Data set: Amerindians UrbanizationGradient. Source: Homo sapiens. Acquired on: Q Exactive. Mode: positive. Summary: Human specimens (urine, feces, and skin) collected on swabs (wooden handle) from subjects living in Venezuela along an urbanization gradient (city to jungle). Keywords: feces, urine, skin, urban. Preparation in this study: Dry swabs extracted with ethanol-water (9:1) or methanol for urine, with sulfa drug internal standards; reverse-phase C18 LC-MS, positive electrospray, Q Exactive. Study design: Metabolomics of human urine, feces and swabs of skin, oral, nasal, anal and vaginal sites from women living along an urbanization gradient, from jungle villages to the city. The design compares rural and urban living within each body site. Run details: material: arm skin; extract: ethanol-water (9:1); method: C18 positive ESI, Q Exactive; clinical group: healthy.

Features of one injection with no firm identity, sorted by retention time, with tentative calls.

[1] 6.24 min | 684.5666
strong (>30%): 89.0599 133.0861
medium (5-30%): 57.0704 [C4H9+] 71.0860 [C5H11+] 73.0652 [C4H9O+] 83.0859 [C6H11+] 85.1015 [C6H13+] 87.0443 [C4H7O2+] 95.0856 [C7H11+] 97.1013 [C7H13+] 117.0912 [C6H13O2+] 149.0964 [C10H13O+] 177.1125 447.3470
Assignment: Tentatively CCCCCCCCCCCCCCCCCCOCCOCCOCCOCCOCCOCCOCCOCCOCCO or a related isomer (C36H74O10, [M+NH4]+). Class: Organooxygen compounds.
Candidates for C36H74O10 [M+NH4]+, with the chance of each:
- CCCCCCCCCCCCCCCCCCOCCOCCOCCOCCOCCOCCOCCOCCOCCO, p=0.60
- something else, p=0.40

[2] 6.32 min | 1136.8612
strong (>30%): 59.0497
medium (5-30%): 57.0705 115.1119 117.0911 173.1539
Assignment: Low-mass fragments fit 173.1539 C10H21O2+, 117.0911 C6H13O2+, 115.1119 C7H15O+, 59.0497 C3H7O+, 57.0705 C4H9+. No formula scored well. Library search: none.

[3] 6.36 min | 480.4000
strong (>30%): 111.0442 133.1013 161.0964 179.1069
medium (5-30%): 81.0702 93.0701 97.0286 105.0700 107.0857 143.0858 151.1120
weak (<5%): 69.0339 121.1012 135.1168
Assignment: Low-mass fragments fit 151.1120 C10H15O+, 143.0858 C11H11+, 111.0442 C6H7O2+, 107.0857 C8H11+, 105.0700 C8H9+, 97.0286 C5H5O2+, 93.0701 C7H9+, 81.0702 C6H9+. No formula scored well. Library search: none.

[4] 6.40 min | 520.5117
strong (>30%): 235.1309 280.2634 [C18H34NO+] 502.4992 [C34H64NO+ (H2O lost)] 520.5084 [C34H66NO2+ precursor]
medium (5-30%): 57.0705 [C4H9+] 67.0547 [C5H7+] 69.0704 [C5H9+] 81.0702 [C6H9+] 83.0858 [C6H11+] 93.0701 [C7H9+] 95.0857 [C7H11+] 97.1013 [C7H13+] 121.1012 264.2680 [C18H34N+]
Assignment: Likely formula C34H67NO3 ([M+H-H2O]+, ion C34H66NO2+).

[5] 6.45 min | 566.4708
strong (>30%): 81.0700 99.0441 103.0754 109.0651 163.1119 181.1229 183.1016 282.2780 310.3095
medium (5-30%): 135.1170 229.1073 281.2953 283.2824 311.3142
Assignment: Low-mass fragments fit 163.1119 C11H15O+, 135.1170 C10H15+, 109.0651 C7H9O+, 81.0700 C6H9+. No formula scored well. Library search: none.

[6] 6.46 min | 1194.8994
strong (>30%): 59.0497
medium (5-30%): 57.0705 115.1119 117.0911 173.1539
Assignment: Low-mass fragments fit 173.1539 C10H21O2+, 117.0911 C6H13O2+, 115.1119 C7H15O+, 59.0497 C3H7O+, 57.0705 C4H9+. No formula scored well. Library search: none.

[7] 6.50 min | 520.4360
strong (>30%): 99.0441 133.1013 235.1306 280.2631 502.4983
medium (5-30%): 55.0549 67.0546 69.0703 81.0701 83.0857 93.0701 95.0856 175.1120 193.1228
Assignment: Low-mass fragments fit 99.0441 C5H7O2+, 95.0856 C7H11+, 93.0701 C7H9+, 83.0857 C6H11+, 81.0701 C6H9+, 69.0703 C5H9+, 67.0546 C5H7+, 55.0549 C4H7+. No formula scored well. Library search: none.

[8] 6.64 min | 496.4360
strong (>30%): 81.0701 [C6H9+] 135.1166 [C10H15+] 177.1275 [C12H17O+] 195.1382 [C12H19O2+]
medium (5-30%): 71.0861 [C5H11+] 93.0701 [C7H9+] 95.0857 [C7H11+] 107.0858 [C8H11+] 109.1013 [C8H13+] 133.1014 149.1330 [C11H17+] 159.1175 [C12H15+] 195.1220 461.4357
Assignment: Best ion formula, uncertain: C30H58NO4+.

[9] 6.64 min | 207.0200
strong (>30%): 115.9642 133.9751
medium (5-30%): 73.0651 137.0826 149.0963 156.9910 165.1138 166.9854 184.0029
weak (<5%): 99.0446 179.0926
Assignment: No formula scored well. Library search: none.

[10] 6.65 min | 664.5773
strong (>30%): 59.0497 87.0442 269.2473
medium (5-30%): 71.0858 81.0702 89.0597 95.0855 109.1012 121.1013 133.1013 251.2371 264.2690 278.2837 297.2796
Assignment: Low-mass fragments fit 109.1012 C8H13+, 95.0855 C7H11+, 89.0597 C4H9O2+, 87.0442 C4H7O2+, 81.0702 C6H9+, 71.0858 C5H11+, 59.0497 C3H7O+. Tentative formulas, best first: C43H74N3O2+ (100% of fragment height). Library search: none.

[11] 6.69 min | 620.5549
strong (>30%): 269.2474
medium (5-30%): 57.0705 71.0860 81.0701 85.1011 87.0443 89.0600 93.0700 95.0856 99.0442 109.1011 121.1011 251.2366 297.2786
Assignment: Low-mass fragments fit 109.1011 C8H13+, 99.0442 C5H7O2+, 95.0856 C7H11+, 93.0700 C7H9+, 89.0600 C4H9O2+, 87.0443 C4H7O2+, 85.1011 C6H13+, 81.0701 C6H9+, 71.0860 C5H11+, 57.0705 C4H9+. No formula scored well. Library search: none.

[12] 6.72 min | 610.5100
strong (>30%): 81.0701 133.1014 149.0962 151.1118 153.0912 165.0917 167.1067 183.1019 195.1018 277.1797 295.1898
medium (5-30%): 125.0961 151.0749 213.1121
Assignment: Low-mass fragments fit 165.0917 C10H13O2+, 81.0701 C6H9+. No formula scored well. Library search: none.

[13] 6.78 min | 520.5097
strong (>30%): 69.0703 [C5H9+] 280.2631 [C18H34NO+] 502.4985 [C34H64NO+ (H2O lost)] 520.5095 [C34H66NO2+ precursor]
medium (5-30%): 55.0549 [C4H7+] 67.0546 [C5H7+] 79.0545 [C6H7+] 81.0700 [C6H9+] 83.0859 [C6H11+] 93.0700 [C7H9+] 95.0856 [C7H11+] 97.1013 [C7H13+] 121.1012 264.2684 [C18H34N+]
Assignment: Likely formula C34H67NO3 ([M+H-H2O]+, ion C34H66NO2+).

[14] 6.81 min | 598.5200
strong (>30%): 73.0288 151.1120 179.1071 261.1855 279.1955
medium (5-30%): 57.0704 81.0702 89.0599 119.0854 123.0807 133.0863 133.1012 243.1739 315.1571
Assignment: Low-mass fragments fit 151.1120 C10H15O+, 119.0854 C9H11+, 89.0599 C4H9O2+, 81.0702 C6H9+, 73.0288 C3H5O2+, 57.0704 C4H9+. No formula scored well. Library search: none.

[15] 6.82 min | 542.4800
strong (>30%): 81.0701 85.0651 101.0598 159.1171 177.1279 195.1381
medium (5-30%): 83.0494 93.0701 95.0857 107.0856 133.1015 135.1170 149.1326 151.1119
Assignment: Tentative formulas, best first: C32H64NO5+ (100% of fragment height). If right, neutral C32H60O5, [M+NH4]+. Under C32H64NO5+: main product ions: 195.1381 C12H19O2+, 177.1279 C12H17O+, 159.1171 C12H15+, 151.1119 C10H15O+, 149.1326 C11H17+, 135.1170 C10H15+, 107.0856 C8H11+, 101.0598 C5H9O2+, 95.0857 C7H11+, 93.0701 C7H9+, 85.0651 C5H9O+, 83.0494 C5H7O+, 81.0701 C6H9+. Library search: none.

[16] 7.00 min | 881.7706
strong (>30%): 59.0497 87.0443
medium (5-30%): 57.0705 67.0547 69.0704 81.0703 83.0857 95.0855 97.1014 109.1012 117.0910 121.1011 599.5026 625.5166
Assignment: Low-mass fragments fit 109.1012 C8H13+, 97.1014 C7H13+, 95.0855 C7H11+, 87.0443 C4H7O2+, 83.0857 C6H11+, 81.0703 C6H9+, 69.0704 C5H9+, 67.0547 C5H7+, 59.0497 C3H7O+, 57.0705 C4H9+. No formula scored well. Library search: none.

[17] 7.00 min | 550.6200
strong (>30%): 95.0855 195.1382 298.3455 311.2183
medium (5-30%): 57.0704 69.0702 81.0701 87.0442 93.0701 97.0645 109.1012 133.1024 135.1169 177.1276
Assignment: Low-mass fragments fit 135.1169 C10H15+, 109.1012 C8H13+, 95.0855 C7H11+, 93.0701 C7H9+, 87.0442 C4H7O2+, 81.0701 C6H9+, 69.0702 C5H9+, 57.0704 C4H9+. No formula scored well. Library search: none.

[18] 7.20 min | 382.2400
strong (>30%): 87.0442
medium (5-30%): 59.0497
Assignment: Low-mass fragments fit 87.0442 C4H7O2+, 59.0497 C3H7O+. Tentative formulas, best first: C21H36NO3S+ (84% of fragment height). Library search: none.

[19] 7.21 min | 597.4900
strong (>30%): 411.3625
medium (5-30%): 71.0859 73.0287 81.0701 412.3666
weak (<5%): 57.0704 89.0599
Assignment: Low-mass fragments fit 81.0701 C6H9+, 73.0287 C3H5O2+, 71.0859 C5H11+. Tentative formulas, best first: C39H65O4+ (84% of fragment height). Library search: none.

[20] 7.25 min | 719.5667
strong (>30%): 184.0735 [C5H15NO4P+]
medium (5-30%): 59.0497 [C3H7O+] 73.0650 [C4H9O+] 86.0965 [C5H12N+] 87.0441 [C4H7O2+] 95.0857 [C7H11+] 379.2464
weak (<5%): 81.0700 [C6H9+]
Assignment: Best ion formula, uncertain: C39H80N2O7P+. This scan alone may not settle the call.

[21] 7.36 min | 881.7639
strong (>30%): 55.0548 [C4H7+] 57.0705 [C4H9+] 67.0548 [C5H7+] 69.0703 [C5H9+] 71.0859 [C5H11+] 81.0701 [C6H9+] 83.0858 [C6H11+] 95.0855 [C7H11+] 97.1013 [C7H13+] 109.1013 [C8H13+] 121.1013 135.1169 [C10H15+] 599.5032 [C39H67O4+] 881.7638 [C57H101O6+ precursor]
Assignment: Likely formula C57H100O6 ([M+H]+, ion C57H101O6+). This scan alone may not settle the call.

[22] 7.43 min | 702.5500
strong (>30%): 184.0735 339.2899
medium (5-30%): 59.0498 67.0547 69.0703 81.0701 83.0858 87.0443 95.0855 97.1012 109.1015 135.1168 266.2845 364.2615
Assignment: Low-mass fragments fit 135.1168 C10H15+, 109.1015 C8H13+, 97.1012 C7H13+, 95.0855 C7H11+, 87.0443 C4H7O2+, 83.0858 C6H11+, 81.0701 C6H9+, 69.0703 C5H9+, 67.0547 C5H7+, 59.0498 C3H7O+. No formula scored well. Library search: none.

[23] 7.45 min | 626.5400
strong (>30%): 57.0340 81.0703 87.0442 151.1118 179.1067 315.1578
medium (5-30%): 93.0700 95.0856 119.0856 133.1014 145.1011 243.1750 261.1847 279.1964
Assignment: Low-mass fragments fit 145.1011 C11H13+, 119.0856 C9H11+, 95.0856 C7H11+, 93.0700 C7H9+, 87.0442 C4H7O2+, 81.0703 C6H9+, 57.0340 C3H5O+. No formula scored well. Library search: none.

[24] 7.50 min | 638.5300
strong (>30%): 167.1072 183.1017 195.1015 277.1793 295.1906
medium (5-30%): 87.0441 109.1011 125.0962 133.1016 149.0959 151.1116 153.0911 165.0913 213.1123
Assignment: Low-mass fragments fit 109.1011 C8H13+, 87.0441 C4H7O2+. No formula scored well. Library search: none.

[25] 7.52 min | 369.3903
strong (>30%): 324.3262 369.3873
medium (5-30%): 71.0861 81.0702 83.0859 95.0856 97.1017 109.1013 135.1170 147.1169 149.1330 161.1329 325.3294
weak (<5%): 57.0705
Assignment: Low-mass fragments fit 161.1329 C12H17+, 149.1330 C11H17+, 147.1169 C11H15+, 135.1170 C10H15+, 109.1013 C8H13+, 97.1017 C7H13+, 95.0856 C7H11+, 83.0859 C6H11+, 81.0702 C6H9+, 71.0861 C5H11+. No formula scored well. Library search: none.

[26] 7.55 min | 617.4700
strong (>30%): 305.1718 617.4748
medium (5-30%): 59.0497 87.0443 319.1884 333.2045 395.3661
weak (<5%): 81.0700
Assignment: Low-mass fragments fit 87.0443 C4H7O2+, 59.0497 C3H7O+. No formula scored well. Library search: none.

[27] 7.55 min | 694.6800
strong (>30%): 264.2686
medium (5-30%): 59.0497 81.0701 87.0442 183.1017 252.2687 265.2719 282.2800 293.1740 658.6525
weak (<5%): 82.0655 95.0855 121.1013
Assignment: Low-mass fragments fit 87.0442 C4H7O2+, 81.0701 C6H9+, 59.0497 C3H7O+. Tentative formulas, best first: C43H88N3O3+ (91% of fragment height). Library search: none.

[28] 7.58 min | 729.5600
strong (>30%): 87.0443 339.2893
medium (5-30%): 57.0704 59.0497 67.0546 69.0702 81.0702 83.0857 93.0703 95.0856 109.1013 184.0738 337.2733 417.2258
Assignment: Low-mass fragments fit 109.1013 C8H13+, 95.0856 C7H11+, 93.0703 C7H9+, 87.0443 C4H7O2+, 83.0857 C6H11+, 81.0702 C6H9+, 69.0702 C5H9+, 67.0546 C5H7+, 59.0497 C3H7O+, 57.0704 C4H9+. Tentative formulas, best first: C40H77N2O9+ (97% of fragment height). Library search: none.

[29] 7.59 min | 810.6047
strong (>30%): 86.0966 [C5H12N+] 87.0442 [C4H7O2+] 146.9820 184.0735 [C5H15NO4P+]
medium (5-30%): 57.0705 [C4H9+] 59.0496 [C3H7O+] 81.0702 [C6H9+] 95.0857 [C7H11+] 309.2774
weak (<5%): 71.0862 [C5H11+]
Assignment: Probably PC 38:4, C46H84NO8P, as [M+H]+. This scan alone may not settle the call.
